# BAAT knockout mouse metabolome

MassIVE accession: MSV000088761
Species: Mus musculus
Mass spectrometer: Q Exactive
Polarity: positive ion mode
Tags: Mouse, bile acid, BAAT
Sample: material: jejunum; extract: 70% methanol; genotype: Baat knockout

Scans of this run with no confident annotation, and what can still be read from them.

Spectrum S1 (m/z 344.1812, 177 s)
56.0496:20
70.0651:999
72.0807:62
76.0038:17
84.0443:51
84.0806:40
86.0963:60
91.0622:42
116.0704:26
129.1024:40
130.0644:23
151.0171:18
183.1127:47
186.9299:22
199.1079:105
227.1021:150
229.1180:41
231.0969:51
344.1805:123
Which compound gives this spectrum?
[M+H]+ of C15H25N3O6; probably Pro-Glu-Val, CC(C)C(NC(=O)C(CCC(=O)O)NC(=O)C1CCCN1)C(=O)O or a near isomer. (p = 0.76).
Peaks: 70.0651 C4H8N+ | 72.0807 C4H10N+ | 84.0443 C4H6NO+ | 84.0806 C5H10N+ | 86.0963 C5H12N+ | 129.1024 C6H13N2O+ | 183.1127 C9H15N2O2+ (loss of C6H11NO4) | 199.1079 C9H15N2O3+ (loss of C6H11NO3) | 227.1021 C10H15N2O4+ (loss of C5H11NO2) | 229.1180 C10H17N2O4+ (loss of C5H9NO2) | 231.0969 C9H15N2O5+ (loss of C6H11NO) | 344.1805 C15H26N3O6+ precursor
Ranked candidates for C15H25N3O6 [M+H]+: 76% Pro-Glu-Val, CC(C)C(NC(=O)C(CCC(=O)O)NC(=O)C1CCCN1)C(=O)O | 24% other

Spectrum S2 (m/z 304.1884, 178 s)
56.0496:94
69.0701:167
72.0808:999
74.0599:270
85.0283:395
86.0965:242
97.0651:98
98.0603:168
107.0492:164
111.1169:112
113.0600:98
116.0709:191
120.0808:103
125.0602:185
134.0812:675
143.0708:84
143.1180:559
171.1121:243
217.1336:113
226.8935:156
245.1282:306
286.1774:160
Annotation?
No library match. Formula: undetermined. Losses from the precursor: H2O to 286.1774. Low-mass fragments fit 143.1180 C7H15N2O+, 143.0708 C7H11O3+, 134.0812 C5H12NO3+, 125.0602 C7H9O2+, 120.0808 C8H10N+, 116.0709 C5H10NO2+, 113.0600 C6H9O2+, 111.1169 C8H15+, 107.0492 C7H7O+, 98.0603 C5H8NO+, 97.0651 C6H9O+, 86.0965 C5H12N+, 85.0283 C4H5O2+, 74.0599 C3H8NO+, 72.0808 C4H10N+, 69.0701 C5H9+, 56.0496 C3H6N+. Often a marker: 86.0965 (leucine or isoleucine immonium); isomers are possible.

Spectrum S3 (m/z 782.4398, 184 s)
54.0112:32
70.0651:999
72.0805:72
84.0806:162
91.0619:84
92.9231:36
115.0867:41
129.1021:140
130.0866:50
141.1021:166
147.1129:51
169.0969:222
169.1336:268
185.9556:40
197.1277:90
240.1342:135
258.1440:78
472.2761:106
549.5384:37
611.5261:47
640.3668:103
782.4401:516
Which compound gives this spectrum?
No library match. Formula: undetermined. Low-mass fragments fit 169.1336 C9H17N2O+, 169.0969 C8H13N2O2+, 147.1129 C6H15N2O2+, 141.1021 C7H13N2O+, 130.0866 C6H12NO2+, 129.1021 C6H13N2O+, 84.0806 C5H10N+, 72.0805 C4H10N+, 70.0651 C4H8N+. Often a marker: 84.0806 (lysine or pipecolate immonium), 70.0651 (proline immonium); isomers are possible.

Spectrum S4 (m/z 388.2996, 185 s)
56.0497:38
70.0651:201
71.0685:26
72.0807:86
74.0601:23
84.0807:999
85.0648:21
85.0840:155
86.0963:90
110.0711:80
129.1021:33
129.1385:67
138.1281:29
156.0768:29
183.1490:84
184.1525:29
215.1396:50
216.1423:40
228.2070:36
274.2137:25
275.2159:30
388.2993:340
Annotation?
Ion C19H39N4O4+, likely [M+H]+ of C19H38N4O4; structure open. What was isolated is the M+1 isotope of that ion. (p = 0.77)

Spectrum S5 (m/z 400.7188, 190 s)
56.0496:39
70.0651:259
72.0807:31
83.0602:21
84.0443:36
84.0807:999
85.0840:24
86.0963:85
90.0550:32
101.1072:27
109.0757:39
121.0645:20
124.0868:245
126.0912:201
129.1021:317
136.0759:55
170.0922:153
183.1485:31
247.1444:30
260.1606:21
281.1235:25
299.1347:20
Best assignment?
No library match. Formula: undetermined. Low-mass fragments fit 170.0922 C7H12N3O2+, 136.0759 C8H10NO+, 129.1021 C6H13N2O+, 126.0912 C7H12NO+, 124.0868 C6H10N3+, 86.0963 C5H12N+, 84.0807 C5H10N+, 70.0651 C4H8N+. Often a marker: 84.0807 (lysine or pipecolate immonium), 70.0651 (proline immonium); isomers are possible.

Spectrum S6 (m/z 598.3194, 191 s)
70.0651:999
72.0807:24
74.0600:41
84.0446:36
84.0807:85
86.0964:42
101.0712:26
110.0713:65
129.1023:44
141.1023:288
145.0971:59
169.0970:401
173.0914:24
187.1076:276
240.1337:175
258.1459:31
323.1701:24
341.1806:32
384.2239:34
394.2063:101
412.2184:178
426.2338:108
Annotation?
Ion C26H44N7O9+, likely [M+H]+ of C26H43N7O9; structure open. Class: Polypeptides. (p = 0.89).
Peaks: 70.0651 C4H8N+ | 74.0600 C3H8NO+ | 84.0807 C5H10N+ | 86.0964 C5H12N+ | 110.0713 C5H8N3+ | 129.1023 C6H13N2O+ | 141.1023 C7H13N2O+ | 145.0971 C6H13N2O2+ | 169.0970 C8H13N2O2+ | 187.1076 C8H15N2O3+ | 240.1337 C11H18N3O3+ | 412.2184 C18H30N5O6+ (loss of C8H14N2O3) | 426.2338 C19H32N5O6+ (loss of C7H12N2O3)

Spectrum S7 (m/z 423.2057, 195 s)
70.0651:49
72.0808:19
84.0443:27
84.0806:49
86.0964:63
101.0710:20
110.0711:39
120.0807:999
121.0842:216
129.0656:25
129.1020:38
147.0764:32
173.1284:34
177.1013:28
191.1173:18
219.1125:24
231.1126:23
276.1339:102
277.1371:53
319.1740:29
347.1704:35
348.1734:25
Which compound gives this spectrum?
Best ion formula, uncertain: C20H31N4O4S+. (p = 0.53).
Peaks: 70.0651 C4H8N+ | 84.0806 C5H10N+ | 86.0964 C5H12N+ | 120.0807 C8H10N+ | 276.1339 C14H18N3O3+ (loss of C6H13NOS) | 277.1371 C15H21N2OS+ (loss of C5H10N2O3)

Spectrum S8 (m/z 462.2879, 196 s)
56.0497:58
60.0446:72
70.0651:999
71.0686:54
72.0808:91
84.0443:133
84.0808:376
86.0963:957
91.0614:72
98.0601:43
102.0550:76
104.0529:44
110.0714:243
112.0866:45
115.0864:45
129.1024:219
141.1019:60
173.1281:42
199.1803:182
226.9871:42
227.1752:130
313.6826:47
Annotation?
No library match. Formula: undetermined. Low-mass fragments fit 141.1019 C7H13N2O+, 129.1024 C6H13N2O+, 102.0550 C4H8NO2+, 86.0963 C5H12N+, 84.0808 C5H10N+, 84.0443 C4H6NO+, 72.0808 C4H10N+, 70.0651 C4H8N+, 60.0446 C2H6NO+, 56.0497 C3H6N+. Often a marker: 86.0963 (leucine or isoleucine immonium), 84.0808 (lysine or pipecolate immonium), 70.0651 (proline immonium); isomers are possible.

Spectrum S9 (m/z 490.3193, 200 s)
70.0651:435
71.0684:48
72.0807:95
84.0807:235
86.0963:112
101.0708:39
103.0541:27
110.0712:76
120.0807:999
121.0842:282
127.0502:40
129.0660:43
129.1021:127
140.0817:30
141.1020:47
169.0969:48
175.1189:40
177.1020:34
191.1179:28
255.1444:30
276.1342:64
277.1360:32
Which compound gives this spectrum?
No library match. Formula: undetermined. Low-mass fragments fit 129.1021 C6H13N2O+, 120.0807 C8H10N+, 110.0712 C5H8N3+, 86.0963 C5H12N+, 84.0807 C5H10N+, 72.0807 C4H10N+, 70.0651 C4H8N+. Often a marker: 120.0807 (phenylalanine immonium), 84.0807 (lysine or pipecolate immonium), 70.0651 (proline immonium); isomers are possible.

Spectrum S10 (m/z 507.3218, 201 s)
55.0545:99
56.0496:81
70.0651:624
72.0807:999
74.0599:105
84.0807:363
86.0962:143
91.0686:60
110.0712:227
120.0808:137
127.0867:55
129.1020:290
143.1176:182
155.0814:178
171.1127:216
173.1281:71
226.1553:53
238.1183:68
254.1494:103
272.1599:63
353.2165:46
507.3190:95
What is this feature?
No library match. Formula: undetermined. Low-mass fragments fit 171.1127 C8H15N2O2+, 155.0814 C7H11N2O2+, 143.1176 C7H15N2O+, 129.1020 C6H13N2O+, 127.0867 C6H11N2O+, 120.0808 C8H10N+, 110.0712 C5H8N3+, 86.0962 C5H12N+, 84.0807 C5H10N+, 74.0599 C3H8NO+, 72.0807 C4H10N+, 70.0651 C4H8N+, 56.0496 C3H6N+, 55.0545 C4H7+. Often a marker: 110.0712 (histidine immonium), 84.0807 (lysine or pipecolate immonium), 70.0651 (proline immonium); isomers are possible.

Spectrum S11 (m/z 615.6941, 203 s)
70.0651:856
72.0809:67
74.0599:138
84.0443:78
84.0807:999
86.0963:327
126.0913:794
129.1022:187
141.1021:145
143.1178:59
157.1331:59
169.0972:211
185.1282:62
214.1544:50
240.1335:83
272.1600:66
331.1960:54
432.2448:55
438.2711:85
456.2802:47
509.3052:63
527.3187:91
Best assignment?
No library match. Formula: undetermined. Low-mass fragments fit 169.0972 C8H13N2O2+, 157.1331 C8H17N2O+, 143.1178 C7H15N2O+, 141.1021 C7H13N2O+, 129.1022 C6H13N2O+, 126.0913 C7H12NO+, 86.0963 C5H12N+, 84.0807 C5H10N+, 84.0443 C4H6NO+, 74.0599 C3H8NO+, 72.0809 C4H10N+, 70.0651 C4H8N+. Often a marker: 86.0963 (leucine or isoleucine immonium), 84.0807 (lysine or pipecolate immonium), 70.0651 (proline immonium); isomers are possible.

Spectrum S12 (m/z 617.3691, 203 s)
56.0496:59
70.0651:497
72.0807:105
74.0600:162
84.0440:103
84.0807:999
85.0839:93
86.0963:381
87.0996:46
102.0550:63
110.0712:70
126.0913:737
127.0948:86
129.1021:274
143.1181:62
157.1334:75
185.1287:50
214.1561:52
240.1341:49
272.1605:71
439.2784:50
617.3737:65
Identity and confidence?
Ion C27H50N7O9+, likely [M+H]+ of C27H49N7O9; structure open. What was isolated is the M+1 isotope of that ion. (p = 0.78)

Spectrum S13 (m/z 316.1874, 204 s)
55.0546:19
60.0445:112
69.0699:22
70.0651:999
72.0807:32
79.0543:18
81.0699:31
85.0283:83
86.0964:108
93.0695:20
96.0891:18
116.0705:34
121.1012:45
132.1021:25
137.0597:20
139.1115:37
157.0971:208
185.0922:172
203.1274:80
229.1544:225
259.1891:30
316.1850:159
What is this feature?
[M+H]+ of C14H25N3O5; a weak lead is Ser-Pro-Ile, CCC(C)C(NC(=O)C1CCCN1C(=O)C(N)CO)C(=O)O or something close to it. (p = 0.51).
Peaks: 60.0445 C2H6NO+ | 70.0651 C4H8N+ | 85.0283 C4H5O2+ | 86.0964 C5H12N+ | 121.1012 C9H13+ (loss of C5H13N3O5) | 157.0971 C7H13N2O2+ (loss of C7H13NO3) | 185.0922 C8H13N2O3+ (loss of C6H13NO2) | 203.1274 C10H19O4+ (loss of C4H7N3O) | 229.1544 C11H21N2O3+ (loss of C3H5NO2) | 316.1850 C14H26N3O5+ precursor
Ranked candidates for C14H25N3O5 [M+H]+: 12% Ser-Pro-Ile, CCC(C)C(NC(=O)C1CCCN1C(=O)C(N)CO)C(=O)O | 5% Ser-Pro-Leu, CC(C)CC(NC(=O)C1CCCN1C(=O)C(N)CO)C(=O)O | 83% other

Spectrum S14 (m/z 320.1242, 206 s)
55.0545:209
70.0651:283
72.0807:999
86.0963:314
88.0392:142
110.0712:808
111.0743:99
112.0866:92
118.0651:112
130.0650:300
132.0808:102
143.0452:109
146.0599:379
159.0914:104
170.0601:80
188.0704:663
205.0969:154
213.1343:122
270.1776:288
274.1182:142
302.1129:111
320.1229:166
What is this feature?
[M+H]+ of C15H17N3O5; a weak lead is aspartyltryptophan, NC(CC(=O)O)C(=O)NC(Cc1c[nH]c2ccccc12)C(=O)O or something close to it. Class: Carboxylic acids and derivatives. (p = 0.65).
Peaks: 55.0545 C4H7+ | 70.0651 C4H8N+ | 72.0807 C4H10N+ | 86.0963 C5H12N+ | 88.0392 C3H6NO2+ | 110.0712 C5H8N3+ | 112.0866 C5H10N3+ | 118.0651 C8H8N+ | 130.0650 C9H8N+ (loss of C6H10N2O5) | 132.0808 C9H10N+ (loss of C6H8N2O5) | 143.0452 C5H7N2O3+ (loss of C10H11NO2) | 146.0599 C9H8NO+ (loss of C6H10N2O4) | 159.0914 C10H11N2+ (loss of C5H7NO5) | 170.0601 C11H8NO+ (loss of C4H10N2O4) | 188.0704 C11H10NO2+ (loss of C4H8N2O3) | 205.0969 C11H13N2O2+ (loss of C4H5NO3) | 274.1182 C14H16N3O3+ (loss of CH2O2) | 302.1129 C15H16N3O4+ (loss of H2O) | 320.1229 C15H18N3O5+ precursor
Ranked candidates for C15H17N3O5 [M+H]+: 65% aspartyltryptophan, NC(CC(=O)O)C(=O)NC(Cc1c[nH]c2ccccc12)C(=O)O | 3% NC(CC(=O)NC(Cc1c[nH]c2ccccc12)C(=O)O)C(=O)O | 32% other

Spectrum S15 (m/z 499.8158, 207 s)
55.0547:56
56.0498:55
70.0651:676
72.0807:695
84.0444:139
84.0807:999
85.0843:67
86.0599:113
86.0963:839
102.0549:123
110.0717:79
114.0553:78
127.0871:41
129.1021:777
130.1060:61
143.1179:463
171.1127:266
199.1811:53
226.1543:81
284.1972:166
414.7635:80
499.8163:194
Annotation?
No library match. Formula: undetermined. Low-mass fragments fit 171.1127 C8H15N2O2+, 143.1179 C7H15N2O+, 129.1021 C6H13N2O+, 114.0553 C5H8NO2+, 102.0549 C4H8NO2+, 86.0963 C5H12N+, 86.0599 C4H8NO+, 84.0807 C5H10N+, 84.0444 C4H6NO+, 72.0807 C4H10N+, 70.0651 C4H8N+, 56.0498 C3H6N+, 55.0547 C4H7+. Often a marker: 86.0963 (leucine or isoleucine immonium), 84.0807 (lysine or pipecolate immonium), 70.0651 (proline immonium); isomers are possible.

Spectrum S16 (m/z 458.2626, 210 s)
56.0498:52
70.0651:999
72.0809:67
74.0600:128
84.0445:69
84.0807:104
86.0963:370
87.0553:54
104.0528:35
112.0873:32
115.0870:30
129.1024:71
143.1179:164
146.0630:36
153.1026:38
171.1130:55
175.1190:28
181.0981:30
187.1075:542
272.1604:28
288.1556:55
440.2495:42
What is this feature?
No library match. Ranked ion formulas (unconfirmed): C25H36N3O5+ (88% of fragment height); C23H37N3NaO5+ (94% of fragment height). Low-mass fragments fit 171.1130 C8H15N2O2+, 143.1179 C7H15N2O+, 129.1024 C6H13N2O+, 87.0553 C3H7N2O+, 86.0963 C5H12N+, 84.0807 C5H10N+, 84.0445 C4H6NO+, 74.0600 C3H8NO+, 72.0809 C4H10N+, 70.0651 C4H8N+, 56.0498 C3H6N+. Often a marker: 86.0963 (leucine or isoleucine immonium), 70.0651 (proline immonium); isomers are possible.

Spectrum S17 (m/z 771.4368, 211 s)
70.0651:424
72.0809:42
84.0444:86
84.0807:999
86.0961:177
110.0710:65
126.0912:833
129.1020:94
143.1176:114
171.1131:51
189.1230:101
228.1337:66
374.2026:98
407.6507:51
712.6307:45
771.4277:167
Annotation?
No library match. Formula: undetermined. Low-mass fragments fit 143.1176 C7H15N2O+, 129.1020 C6H13N2O+, 126.0912 C7H12NO+, 110.0710 C5H8N3+, 86.0961 C5H12N+, 84.0807 C5H10N+, 84.0444 C4H6NO+, 70.0651 C4H8N+. Often a marker: 86.0961 (leucine or isoleucine immonium), 84.0807 (lysine or pipecolate immonium), 70.0651 (proline immonium); isomers are possible.

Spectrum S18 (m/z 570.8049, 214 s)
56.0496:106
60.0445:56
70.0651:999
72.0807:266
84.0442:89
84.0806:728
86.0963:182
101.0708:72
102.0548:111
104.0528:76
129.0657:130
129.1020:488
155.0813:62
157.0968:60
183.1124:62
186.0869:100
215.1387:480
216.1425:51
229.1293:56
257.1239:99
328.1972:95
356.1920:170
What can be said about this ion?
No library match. Formula: undetermined. Low-mass fragments fit 157.0968 C7H13N2O2+, 155.0813 C7H11N2O2+, 129.1020 C6H13N2O+, 129.0657 C5H9N2O2+, 102.0548 C4H8NO2+, 101.0708 C4H9N2O+, 86.0963 C5H12N+, 84.0806 C5H10N+, 84.0442 C4H6NO+, 72.0807 C4H10N+, 70.0651 C4H8N+, 60.0445 C2H6NO+, 56.0496 C3H6N+. Often a marker: 86.0963 (leucine or isoleucine immonium), 84.0806 (lysine or pipecolate immonium), 70.0651 (proline immonium); isomers are possible.

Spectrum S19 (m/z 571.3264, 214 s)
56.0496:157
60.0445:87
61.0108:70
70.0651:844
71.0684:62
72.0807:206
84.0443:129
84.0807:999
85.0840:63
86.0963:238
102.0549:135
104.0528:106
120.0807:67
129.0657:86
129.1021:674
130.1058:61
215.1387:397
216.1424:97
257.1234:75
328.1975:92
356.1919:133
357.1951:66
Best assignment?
Ion C25H44N7O8+, likely [M+H]+ of C25H43N7O8; structure open. What was isolated is the M+1 isotope of that ion. (p = 0.78)

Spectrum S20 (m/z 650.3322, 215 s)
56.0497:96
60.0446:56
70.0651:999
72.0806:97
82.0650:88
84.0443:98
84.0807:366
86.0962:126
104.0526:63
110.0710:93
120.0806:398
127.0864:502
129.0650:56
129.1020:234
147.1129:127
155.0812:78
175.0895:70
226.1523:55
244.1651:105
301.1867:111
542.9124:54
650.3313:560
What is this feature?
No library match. Formula: undetermined. Low-mass fragments fit 155.0812 C7H11N2O2+, 147.1129 C6H15N2O2+, 129.1020 C6H13N2O+, 129.0650 C5H9N2O2+, 127.0864 C6H11N2O+, 120.0806 C8H10N+, 110.0710 C5H8N3+, 86.0962 C5H12N+, 84.0807 C5H10N+, 84.0443 C4H6NO+, 82.0650 C5H8N+, 72.0806 C4H10N+, 70.0651 C4H8N+, 60.0446 C2H6NO+, 56.0497 C3H6N+. Often a marker: 120.0806 (phenylalanine immonium), 84.0807 (lysine or pipecolate immonium), 70.0651 (proline immonium); isomers are possible.

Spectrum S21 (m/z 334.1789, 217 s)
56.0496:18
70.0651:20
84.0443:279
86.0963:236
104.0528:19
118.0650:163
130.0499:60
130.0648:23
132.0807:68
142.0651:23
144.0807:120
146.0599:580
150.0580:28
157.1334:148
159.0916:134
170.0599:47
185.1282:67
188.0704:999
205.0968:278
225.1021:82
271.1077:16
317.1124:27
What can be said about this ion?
Ion C14H28N3O4S+, likely [M+H]+ of C14H27N3O4S; structure open. (p = 0.96).
Peaks: 84.0443 C4H6NO+ | 86.0963 C5H12N+ | 118.0650 C8H8N+ | 130.0499 C5H8NO3+ | 132.0807 C9H10N+ | 144.0807 C10H10N+ (loss of C4H18N2O4S) | 146.0599 C9H8NO+ (loss of C5H20N2O3S) | 157.1334 C8H17N2O+ (loss of C6H11NO3S) | 159.0916 C10H11N2+ (loss of C4H17NO4S) | 185.1282 C9H17N2O2+ (loss of C5H11NO2S) | 205.0968 C11H13N2O2+ (loss of C3H15NO2S)
Ranked candidates for C14H27N3O4S [M+H]+: 47% Ala-Ile-Met, CCC(C)C(NC(=O)C(C)N)C(=O)NC(CCSC)C(=O)O | 53% other

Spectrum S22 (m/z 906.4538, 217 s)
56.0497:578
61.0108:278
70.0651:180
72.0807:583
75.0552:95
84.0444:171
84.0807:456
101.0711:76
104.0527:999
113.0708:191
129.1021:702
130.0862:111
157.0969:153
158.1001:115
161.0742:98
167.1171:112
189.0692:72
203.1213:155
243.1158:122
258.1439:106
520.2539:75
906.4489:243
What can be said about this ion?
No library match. Formula: undetermined. Low-mass fragments fit 157.0969 C7H13N2O2+, 130.0862 C6H12NO2+, 129.1021 C6H13N2O+, 113.0708 C5H9N2O+, 101.0711 C4H9N2O+, 84.0807 C5H10N+, 84.0444 C4H6NO+, 75.0552 C2H7N2O+, 72.0807 C4H10N+, 70.0651 C4H8N+, 56.0497 C3H6N+. Often a marker: 84.0807 (lysine or pipecolate immonium), 84.0444 (glutamate or glutamine fragment), 70.0651 (proline immonium); isomers are possible.
